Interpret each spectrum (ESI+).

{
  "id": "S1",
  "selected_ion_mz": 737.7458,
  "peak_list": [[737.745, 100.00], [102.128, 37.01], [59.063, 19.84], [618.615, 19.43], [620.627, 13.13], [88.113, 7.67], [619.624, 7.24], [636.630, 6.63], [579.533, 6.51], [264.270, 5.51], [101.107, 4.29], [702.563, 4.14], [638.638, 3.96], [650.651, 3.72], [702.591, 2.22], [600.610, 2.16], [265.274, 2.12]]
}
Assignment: Small ions: 102.128 C6H16N+, 101.107 C5H13N2+, 88.113 C5H14N+. Retention time: 8.6 min.

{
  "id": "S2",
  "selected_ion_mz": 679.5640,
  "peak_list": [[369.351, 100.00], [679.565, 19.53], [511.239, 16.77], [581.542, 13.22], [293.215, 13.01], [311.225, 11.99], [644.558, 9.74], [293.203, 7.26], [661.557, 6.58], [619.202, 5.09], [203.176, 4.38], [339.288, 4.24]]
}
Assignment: Tentative composition C45H75O4+. A better scan would help confirm this. Retention time: 8.7 min.
Peaks:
m/z 339.288 C21H39O3+
m/z 369.351 C27H45+
m/z 661.557 C45H73O3+
m/z 679.565 C45H75O4+ precursor

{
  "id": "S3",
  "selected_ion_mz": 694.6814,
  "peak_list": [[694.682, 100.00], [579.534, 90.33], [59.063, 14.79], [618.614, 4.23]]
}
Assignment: Reads as inorganic or metal-containing ion. Retention time: 8.7 min.

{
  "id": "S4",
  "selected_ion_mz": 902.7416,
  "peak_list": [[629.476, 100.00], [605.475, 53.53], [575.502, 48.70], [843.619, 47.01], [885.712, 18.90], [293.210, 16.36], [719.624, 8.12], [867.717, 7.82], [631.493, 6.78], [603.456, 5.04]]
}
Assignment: Tentative composition C55H100NO8+. Retention time: 8.7 min.
Peaks:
m/z 293.210 C18H29O3+
m/z 575.502 C37H67O4+
m/z 605.475 C37H65O6+
m/z 629.476 C39H65O6+
m/z 631.493 C39H67O6+

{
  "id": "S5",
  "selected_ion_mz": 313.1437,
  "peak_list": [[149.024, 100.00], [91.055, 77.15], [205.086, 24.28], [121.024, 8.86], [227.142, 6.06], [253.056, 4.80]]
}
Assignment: Likely Benzyl butyl phthalate, CCCCOC(=O)c1ccccc1C(=O)OCc1ccccc1 or a close isomer (C19H20O4, [M+H]+). A better scan would help confirm this. Retention time: 8.7 min.
Peaks:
m/z 149.024 C8H5O3+
m/z 205.086 C12H13O3+
m/z 227.142 C16H19O+
Chance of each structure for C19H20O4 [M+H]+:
0.77 Benzyl butyl phthalate, CCCCOC(=O)c1ccccc1C(=O)OCc1ccccc1
0.23 other

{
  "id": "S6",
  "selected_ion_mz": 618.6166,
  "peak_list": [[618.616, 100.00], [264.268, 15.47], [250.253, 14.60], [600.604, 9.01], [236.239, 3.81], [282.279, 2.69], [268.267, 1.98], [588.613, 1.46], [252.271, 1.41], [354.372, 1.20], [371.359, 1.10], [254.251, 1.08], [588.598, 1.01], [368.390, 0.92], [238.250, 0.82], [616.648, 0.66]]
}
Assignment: Ion formula C41H80NO2+; adduct and structure open. A better scan would help confirm this. Retention time: 8.7 min.
Peaks:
m/z 250.253 C17H32N+
m/z 264.268 C18H34N+
m/z 282.279 C18H36NO+
m/z 354.372 C23H48NO+
m/z 368.390 C24H50NO+
m/z 618.616 C41H80NO2+ precursor

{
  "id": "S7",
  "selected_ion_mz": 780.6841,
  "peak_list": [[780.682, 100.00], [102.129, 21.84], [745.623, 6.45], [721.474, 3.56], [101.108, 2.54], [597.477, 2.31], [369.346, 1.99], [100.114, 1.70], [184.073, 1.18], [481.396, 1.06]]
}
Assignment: Small ions: 102.129 C6H16N+, 101.108 C5H13N2+. Retention time: 8.7 min.

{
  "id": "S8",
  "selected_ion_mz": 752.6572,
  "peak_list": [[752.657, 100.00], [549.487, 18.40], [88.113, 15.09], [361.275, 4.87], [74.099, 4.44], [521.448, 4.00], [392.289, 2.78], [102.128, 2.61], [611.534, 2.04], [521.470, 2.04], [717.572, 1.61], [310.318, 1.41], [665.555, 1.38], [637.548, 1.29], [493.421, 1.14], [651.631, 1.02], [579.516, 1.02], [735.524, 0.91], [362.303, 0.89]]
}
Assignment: Small ions: 102.128 C6H16N+, 88.113 C5H14N+. Retention time: 8.8 min.

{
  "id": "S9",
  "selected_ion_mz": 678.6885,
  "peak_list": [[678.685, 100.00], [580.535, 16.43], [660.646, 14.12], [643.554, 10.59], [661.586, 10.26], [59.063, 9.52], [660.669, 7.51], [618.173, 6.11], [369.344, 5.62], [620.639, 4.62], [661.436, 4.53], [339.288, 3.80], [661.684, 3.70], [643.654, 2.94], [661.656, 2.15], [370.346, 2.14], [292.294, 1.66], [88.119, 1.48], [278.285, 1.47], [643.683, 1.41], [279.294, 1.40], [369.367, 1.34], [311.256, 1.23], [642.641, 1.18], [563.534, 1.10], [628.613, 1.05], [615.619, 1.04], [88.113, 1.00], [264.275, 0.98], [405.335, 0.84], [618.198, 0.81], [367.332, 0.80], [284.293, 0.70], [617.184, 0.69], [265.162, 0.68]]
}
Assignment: Reads as inorganic or metal-containing ion. A better scan would help confirm this. Retention time: 8.8 min.

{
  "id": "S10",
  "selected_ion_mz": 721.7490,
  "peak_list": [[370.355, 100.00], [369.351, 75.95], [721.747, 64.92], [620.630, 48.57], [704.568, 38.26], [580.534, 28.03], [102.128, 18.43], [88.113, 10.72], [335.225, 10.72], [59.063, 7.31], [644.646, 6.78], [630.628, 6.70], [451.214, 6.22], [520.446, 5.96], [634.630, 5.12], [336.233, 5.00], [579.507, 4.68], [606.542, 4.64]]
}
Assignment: Small ions: 102.128 C6H16N+, 88.113 C5H14N+. Candidate ion formulas, none certain: C47H97N2O2+, score 0.20. Retention time: 8.8 min.

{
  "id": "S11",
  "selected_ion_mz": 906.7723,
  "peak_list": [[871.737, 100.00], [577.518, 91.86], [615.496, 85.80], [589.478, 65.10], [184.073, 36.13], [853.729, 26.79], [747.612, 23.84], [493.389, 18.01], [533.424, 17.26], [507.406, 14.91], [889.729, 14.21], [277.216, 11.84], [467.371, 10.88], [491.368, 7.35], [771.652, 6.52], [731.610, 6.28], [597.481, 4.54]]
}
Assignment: Losses from the precursor: H2O + NH3 to 871.737. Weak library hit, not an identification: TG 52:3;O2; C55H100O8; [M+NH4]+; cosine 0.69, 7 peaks. Retention time: 8.8 min.

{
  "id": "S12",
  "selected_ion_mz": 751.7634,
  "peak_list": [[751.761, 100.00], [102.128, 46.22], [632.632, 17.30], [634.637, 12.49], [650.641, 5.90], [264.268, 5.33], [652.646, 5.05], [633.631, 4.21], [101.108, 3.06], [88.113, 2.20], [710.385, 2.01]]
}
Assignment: Small ions: 102.128 C6H16N+, 101.108 C5H13N2+. Candidate ion formulas, none certain: C48H99N2O3+, score 0.31. Retention time: 8.9 min.

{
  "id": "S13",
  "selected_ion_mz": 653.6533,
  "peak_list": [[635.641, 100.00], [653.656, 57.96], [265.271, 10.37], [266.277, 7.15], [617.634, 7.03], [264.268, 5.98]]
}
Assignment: Losses from the precursor: H2O to 635.641. Candidate ion formulas, none certain: C41H85N2O3+, score 0.96. Top candidate: [M+H]+ of C41H84N2O3. If C41H85N2O3+: assigned ions: 635.641 C41H83N2O2+, 617.634 C41H81N2O+, 264.268 C18H34N+. Retention time: 8.9 min.

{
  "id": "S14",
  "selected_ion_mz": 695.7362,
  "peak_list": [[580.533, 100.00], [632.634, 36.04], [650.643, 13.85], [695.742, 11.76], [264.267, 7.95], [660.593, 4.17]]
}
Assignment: Reads as inorganic or metal-containing ion. Retention time: 8.9 min.

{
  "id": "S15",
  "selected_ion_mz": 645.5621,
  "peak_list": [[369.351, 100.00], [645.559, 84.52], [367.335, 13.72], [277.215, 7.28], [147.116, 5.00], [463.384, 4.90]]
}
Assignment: A weak lead: CE 18:4, C45H72O2, [M+H]+. Retention time: 9.0 min.
Peaks:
m/z 147.116 C11H15+
m/z 277.215 C18H29O2+
m/z 367.335 C27H43+
m/z 369.351 C27H45+
m/z 645.559 C45H73O2+ precursor

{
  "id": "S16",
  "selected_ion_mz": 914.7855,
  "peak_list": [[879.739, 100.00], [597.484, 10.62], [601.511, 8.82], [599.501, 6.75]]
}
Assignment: Tentative composition C57H104NO7+. Retention time: 9.1 min.
Peaks:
m/z 597.484 C39H65O4+
m/z 599.501 C39H67O4+
m/z 879.739 C57H99O6+

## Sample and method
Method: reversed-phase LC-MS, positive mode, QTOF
Run type: pooled QC
Project: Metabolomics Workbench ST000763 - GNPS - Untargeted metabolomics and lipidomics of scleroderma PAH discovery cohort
